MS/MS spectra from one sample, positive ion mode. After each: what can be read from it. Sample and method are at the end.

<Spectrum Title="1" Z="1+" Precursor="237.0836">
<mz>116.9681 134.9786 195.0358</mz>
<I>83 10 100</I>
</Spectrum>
Reads as calcium adduct ion (CaC8H21O3S+). Confidence 0.93. It comes off at 8.7 min.

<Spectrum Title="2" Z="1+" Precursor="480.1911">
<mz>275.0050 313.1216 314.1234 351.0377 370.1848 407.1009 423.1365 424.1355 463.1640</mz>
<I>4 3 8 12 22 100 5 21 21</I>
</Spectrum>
Precursor loses NH3 to 463.1640. It comes off at 8.8 min.

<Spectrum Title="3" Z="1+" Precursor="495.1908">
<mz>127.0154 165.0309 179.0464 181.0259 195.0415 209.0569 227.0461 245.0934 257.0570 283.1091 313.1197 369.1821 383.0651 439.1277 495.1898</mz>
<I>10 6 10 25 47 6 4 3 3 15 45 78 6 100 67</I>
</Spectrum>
Precursor loses C4H8 to 439.1277. Ranked ion formulas (unconfirmed): C21H37O9P2+ (100% of fragment height). Top candidate: [M+H]+ of C21H36O9P2. If C21H37O9P2+: main product ions: 439.1277 C17H29O9P2+, 383.0651 C13H21O9P2+, 369.1821 C19H30O5P+, 313.1197 C15H22O5P+, 283.1091 C14H20O4P+, 209.0569 C7H14O5P+, 195.0415 C6H12O5P+, 181.0259 C5H10O5P+, 179.0464 C6H12O4P+, 165.0309 C5H10O4P+, 127.0154 C2H8O4P+. It comes off at 9.2 min.

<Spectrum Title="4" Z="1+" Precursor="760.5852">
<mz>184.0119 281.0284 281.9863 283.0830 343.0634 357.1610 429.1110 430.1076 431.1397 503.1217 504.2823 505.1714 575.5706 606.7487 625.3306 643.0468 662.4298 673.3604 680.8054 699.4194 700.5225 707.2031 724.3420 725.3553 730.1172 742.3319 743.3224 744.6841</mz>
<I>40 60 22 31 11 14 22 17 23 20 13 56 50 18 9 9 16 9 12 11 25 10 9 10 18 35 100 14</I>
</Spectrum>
Ion formula probably C42H83NO8P+. Much of the strong signal is not assigned to this ion. It comes off at 9.2 min.

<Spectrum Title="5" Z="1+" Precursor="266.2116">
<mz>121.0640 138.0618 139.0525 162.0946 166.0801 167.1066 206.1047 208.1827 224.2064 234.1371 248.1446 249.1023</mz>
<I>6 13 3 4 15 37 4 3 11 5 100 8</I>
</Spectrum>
Ion formula probably C16H28NO2+. Much of the strong signal is not assigned to this ion. It comes off at 9.5 min.

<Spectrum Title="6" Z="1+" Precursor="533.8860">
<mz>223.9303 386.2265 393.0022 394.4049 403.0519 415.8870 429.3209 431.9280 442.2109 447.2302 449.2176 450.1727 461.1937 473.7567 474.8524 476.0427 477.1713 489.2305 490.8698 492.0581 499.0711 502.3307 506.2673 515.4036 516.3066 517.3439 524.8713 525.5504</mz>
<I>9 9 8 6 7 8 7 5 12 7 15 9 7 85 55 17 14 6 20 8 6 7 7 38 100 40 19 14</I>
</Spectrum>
Reads as inorganic or metal-containing ion. This scan alone may not settle the call. Confidence 0.78. It comes off at 9.9 min.

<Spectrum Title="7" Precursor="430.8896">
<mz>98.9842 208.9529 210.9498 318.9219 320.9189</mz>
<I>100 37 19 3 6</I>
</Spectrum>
Reads as inorganic or metal-containing ion. Confidence 0.80. It comes off at 9.9 min.

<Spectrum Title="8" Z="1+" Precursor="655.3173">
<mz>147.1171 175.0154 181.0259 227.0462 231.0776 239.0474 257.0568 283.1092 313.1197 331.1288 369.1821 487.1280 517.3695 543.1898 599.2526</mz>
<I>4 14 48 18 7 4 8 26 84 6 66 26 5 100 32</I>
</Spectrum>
Precursor loses C4H8 to 599.2526. Ranked ion formulas (unconfirmed): C40H44N2NaO5+ (96% of fragment height). It comes off at 9.9 min.

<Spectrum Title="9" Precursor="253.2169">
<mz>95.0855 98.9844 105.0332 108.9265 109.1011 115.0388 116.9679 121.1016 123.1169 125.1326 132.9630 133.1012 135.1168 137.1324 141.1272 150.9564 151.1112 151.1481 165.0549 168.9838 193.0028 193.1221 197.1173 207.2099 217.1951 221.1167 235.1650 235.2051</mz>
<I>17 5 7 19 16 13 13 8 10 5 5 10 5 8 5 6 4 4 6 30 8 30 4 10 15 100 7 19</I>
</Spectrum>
Precursor loses 2 H2O to 217.1951. Fragments with one fitting formula: 137.1324 C10H17+, 123.1169 C9H15+, 121.1016 C9H13+, 109.1011 C8H13+, 95.0855 C7H11+. It comes off at 9.9 min.

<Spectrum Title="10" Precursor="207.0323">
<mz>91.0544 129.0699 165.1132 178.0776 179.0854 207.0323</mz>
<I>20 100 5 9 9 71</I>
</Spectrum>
Fragments with one fitting formula: 91.0544 C7H7+. It comes off at 10.0 min.

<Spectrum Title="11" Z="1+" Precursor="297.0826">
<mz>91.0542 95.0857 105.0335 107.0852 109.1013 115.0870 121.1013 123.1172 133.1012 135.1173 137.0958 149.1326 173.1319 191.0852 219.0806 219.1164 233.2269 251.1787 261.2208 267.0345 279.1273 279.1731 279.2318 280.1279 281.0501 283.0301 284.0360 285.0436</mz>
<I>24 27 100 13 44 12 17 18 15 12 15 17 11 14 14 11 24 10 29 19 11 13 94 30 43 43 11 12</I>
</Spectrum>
Fragments with one fitting formula: 133.1012 C10H13+, 115.0870 C5H11N2O+, 107.0852 C8H11+, 95.0857 C7H11+, 91.0542 C7H7+. It comes off at 10.0 min.

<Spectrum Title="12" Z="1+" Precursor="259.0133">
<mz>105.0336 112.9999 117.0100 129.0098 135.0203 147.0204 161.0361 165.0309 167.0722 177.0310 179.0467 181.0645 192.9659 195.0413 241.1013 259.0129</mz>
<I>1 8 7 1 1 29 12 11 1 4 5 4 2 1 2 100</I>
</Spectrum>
Reads as calcium adduct ion (CaC5H14NO6Cl+). Confidence 0.64. It comes off at 10.1 min.

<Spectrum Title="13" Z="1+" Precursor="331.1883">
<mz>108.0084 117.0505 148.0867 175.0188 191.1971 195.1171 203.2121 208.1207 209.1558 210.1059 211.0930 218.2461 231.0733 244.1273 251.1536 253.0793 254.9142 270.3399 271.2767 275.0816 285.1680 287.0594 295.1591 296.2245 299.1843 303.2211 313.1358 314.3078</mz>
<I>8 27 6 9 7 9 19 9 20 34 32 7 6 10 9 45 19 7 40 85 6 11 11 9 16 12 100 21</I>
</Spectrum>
Ion formula probably C18H28NaO4+. It comes off at 10.4 min.

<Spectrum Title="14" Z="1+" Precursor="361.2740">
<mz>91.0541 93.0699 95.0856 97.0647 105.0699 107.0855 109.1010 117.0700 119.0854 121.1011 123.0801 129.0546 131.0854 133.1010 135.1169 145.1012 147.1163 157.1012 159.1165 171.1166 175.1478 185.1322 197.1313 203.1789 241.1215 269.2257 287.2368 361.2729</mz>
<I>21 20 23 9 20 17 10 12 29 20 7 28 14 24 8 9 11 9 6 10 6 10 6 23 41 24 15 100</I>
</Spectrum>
Composition C23H37O3+; not identified further. Confidence 1.00. It comes off at 10.4 min.
Peaks:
m/z 361.2729 C23H37O3+ (precursor)
m/z 287.2368 C20H31O+ (loss of C3H6O2)
m/z 269.2257 C20H29+ (loss of C3H8O3)
m/z 203.1789 C15H23+ (loss of C8H14O3)
m/z 185.1322 C14H17+ (loss of C9H20O3)
m/z 175.1478 C13H19+ (loss of C10H18O3)
m/z 171.1166 C13H15+ (loss of C10H22O3)
m/z 159.1165 C12H15+
m/z 157.1012 C12H13+
m/z 147.1163 C11H15+
m/z 145.1012 C11H13+
m/z 135.1169 C10H15+
m/z 133.1010 C10H13+
m/z 131.0854 C10H11+
m/z 129.0546 C6H9O3+
m/z 123.0801 C8H11O+
m/z 121.1011 C9H13+
m/z 119.0854 C9H11+
m/z 117.0700 C9H9+
m/z 109.1010 C8H13+
m/z 107.0855 C8H11+
m/z 105.0699 C8H9+
m/z 97.0647 C6H9O+
m/z 95.0856 C7H11+
m/z 93.0699 C7H9+
m/z 91.0541 C7H7+

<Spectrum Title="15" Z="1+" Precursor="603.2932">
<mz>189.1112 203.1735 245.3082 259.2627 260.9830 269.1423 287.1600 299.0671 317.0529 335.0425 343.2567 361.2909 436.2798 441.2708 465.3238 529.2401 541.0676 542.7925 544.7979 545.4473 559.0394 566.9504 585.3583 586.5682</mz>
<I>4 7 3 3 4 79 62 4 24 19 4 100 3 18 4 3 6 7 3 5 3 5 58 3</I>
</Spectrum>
Ion formula probably C29H48O11P+. Another ion of the same compound would help confirm this. It comes off at 10.5 min.

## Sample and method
Sample origin: Homo sapiens
Acquired on: LTQ Orbitrap Velos
Time: 36 h
Strain: Calu-3
Method: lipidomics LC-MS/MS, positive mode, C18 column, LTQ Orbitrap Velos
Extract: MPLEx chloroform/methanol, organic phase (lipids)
Material: cultured lung cells, lipid extract
Treatment: mock infection
Dataset: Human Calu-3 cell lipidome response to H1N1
